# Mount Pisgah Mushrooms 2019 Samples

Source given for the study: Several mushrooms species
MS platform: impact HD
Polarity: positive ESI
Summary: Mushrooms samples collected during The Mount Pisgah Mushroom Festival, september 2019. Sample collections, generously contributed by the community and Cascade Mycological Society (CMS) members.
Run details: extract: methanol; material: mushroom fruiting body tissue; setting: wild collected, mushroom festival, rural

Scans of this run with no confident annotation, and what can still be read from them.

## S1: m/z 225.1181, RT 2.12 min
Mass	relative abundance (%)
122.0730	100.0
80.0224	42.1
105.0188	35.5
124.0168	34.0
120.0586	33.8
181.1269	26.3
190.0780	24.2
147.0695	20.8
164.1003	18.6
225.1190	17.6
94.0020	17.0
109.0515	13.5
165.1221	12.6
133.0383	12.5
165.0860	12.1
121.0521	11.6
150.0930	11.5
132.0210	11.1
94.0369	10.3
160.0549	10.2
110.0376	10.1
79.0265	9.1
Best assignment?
Precursor loses CO2 to 181.1269, C6H6 to 147.0695.

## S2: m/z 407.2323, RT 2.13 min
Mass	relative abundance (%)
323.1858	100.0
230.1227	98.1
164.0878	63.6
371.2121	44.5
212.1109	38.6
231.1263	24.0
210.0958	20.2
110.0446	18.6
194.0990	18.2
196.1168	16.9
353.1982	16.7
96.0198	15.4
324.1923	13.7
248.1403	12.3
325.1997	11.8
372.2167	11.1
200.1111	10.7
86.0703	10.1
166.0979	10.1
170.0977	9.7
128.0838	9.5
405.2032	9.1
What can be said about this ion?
Precursor loses 3 H2O to 353.1982.

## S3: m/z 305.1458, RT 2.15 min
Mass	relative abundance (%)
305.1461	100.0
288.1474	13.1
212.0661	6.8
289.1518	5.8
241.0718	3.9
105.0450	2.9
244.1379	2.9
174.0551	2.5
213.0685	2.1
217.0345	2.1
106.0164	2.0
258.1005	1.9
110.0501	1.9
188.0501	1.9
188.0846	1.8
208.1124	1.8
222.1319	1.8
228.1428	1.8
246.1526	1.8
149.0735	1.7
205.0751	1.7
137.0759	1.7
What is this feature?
By mass alone: 105.0450 C6H5N2+.

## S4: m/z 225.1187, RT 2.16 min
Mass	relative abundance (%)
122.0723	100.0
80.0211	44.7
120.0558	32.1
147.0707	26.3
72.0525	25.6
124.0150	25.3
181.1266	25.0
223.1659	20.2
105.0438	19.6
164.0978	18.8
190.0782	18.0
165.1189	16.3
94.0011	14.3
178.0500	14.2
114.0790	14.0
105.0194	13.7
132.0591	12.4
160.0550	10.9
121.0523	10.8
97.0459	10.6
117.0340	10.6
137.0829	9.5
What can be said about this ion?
Precursor loses C6H6 to 147.0707.

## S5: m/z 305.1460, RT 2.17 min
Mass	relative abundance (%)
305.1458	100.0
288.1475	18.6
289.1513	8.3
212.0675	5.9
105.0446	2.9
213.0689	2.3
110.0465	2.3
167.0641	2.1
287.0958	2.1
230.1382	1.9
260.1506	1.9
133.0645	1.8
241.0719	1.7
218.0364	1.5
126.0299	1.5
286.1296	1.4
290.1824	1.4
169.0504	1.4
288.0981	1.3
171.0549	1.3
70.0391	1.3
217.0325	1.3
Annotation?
By mass alone: 105.0446 C6H5N2+, 70.0391 C2H4N3+.

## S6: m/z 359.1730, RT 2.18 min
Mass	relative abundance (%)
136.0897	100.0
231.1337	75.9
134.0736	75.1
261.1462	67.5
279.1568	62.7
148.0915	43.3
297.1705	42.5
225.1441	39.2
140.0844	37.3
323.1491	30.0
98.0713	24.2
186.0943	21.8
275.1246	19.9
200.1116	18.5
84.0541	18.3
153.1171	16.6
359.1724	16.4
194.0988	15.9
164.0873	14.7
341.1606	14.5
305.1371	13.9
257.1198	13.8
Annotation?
Precursor loses H2O to 341.1606. By mass alone: 98.0713 C4H8N3+.

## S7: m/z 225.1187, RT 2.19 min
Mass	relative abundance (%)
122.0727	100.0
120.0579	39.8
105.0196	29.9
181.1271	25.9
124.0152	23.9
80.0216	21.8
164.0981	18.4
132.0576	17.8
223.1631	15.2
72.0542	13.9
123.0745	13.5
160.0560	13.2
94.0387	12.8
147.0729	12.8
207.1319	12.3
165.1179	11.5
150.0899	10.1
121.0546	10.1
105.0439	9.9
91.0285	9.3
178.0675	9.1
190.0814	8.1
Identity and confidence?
Unassigned.

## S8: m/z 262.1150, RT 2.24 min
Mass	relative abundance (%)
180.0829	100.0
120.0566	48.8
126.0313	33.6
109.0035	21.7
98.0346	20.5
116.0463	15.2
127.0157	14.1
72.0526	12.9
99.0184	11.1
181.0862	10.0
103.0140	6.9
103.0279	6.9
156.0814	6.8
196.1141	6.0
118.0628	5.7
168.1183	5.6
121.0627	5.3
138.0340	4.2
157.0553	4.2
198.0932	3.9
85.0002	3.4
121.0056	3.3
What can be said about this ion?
By mass alone: 99.0184 C3H3N2O2+, 98.0346 C3H4N3O+.

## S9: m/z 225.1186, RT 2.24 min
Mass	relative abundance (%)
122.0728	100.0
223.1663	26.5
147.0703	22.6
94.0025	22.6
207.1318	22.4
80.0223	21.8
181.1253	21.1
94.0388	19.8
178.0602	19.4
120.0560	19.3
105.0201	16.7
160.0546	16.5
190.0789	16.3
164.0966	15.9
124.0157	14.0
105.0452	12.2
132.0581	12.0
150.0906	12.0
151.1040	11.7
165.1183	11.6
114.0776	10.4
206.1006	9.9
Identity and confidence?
Precursor loses C6H6 to 147.0703.

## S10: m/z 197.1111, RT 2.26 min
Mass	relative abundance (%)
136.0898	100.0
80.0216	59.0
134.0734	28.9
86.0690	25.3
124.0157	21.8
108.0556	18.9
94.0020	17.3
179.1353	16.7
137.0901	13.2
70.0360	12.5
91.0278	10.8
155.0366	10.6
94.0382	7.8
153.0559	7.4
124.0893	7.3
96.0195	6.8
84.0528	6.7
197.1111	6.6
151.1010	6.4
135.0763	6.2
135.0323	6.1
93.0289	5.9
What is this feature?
Precursor loses C2H4O2 to 137.0901.

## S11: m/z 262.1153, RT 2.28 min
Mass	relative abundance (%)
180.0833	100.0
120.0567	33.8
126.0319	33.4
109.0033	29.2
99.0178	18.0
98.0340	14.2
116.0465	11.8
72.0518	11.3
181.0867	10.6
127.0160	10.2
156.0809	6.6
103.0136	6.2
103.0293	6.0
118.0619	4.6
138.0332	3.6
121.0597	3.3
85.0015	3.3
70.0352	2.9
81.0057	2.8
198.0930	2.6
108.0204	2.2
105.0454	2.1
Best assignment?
By mass alone: 98.0340 C3H4N3O+.

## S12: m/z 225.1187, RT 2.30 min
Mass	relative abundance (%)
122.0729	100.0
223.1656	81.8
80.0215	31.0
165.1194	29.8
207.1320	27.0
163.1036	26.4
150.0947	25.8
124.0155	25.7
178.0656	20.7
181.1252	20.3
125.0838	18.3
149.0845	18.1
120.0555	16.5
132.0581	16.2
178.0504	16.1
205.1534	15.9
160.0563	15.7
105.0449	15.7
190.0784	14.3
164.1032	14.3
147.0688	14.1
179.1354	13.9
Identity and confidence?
By mass alone: 105.0449 C6H5N2+.

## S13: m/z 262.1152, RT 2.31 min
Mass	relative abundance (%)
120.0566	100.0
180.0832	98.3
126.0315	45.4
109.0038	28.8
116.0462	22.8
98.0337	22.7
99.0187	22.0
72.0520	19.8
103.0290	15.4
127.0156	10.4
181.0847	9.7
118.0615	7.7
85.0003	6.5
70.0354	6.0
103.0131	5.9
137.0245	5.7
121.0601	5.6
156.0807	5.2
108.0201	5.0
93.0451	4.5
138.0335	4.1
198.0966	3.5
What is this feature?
By mass alone: 99.0187 C3H3N2O2+.

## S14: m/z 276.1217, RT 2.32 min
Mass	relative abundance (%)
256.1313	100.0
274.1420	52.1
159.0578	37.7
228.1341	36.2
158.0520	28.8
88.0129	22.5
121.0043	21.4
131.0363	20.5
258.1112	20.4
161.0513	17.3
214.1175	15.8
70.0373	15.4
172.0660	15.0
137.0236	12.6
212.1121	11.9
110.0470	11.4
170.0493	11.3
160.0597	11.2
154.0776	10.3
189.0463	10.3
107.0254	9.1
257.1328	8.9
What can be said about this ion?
Precursor loses H2O to 258.1112.

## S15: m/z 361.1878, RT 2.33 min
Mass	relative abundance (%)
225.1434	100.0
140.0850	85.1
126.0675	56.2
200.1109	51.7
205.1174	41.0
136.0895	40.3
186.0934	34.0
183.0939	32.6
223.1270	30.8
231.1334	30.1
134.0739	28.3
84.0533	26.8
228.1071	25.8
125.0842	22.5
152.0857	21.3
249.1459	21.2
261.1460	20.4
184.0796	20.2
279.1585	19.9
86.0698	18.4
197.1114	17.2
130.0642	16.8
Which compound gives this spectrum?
Unassigned.
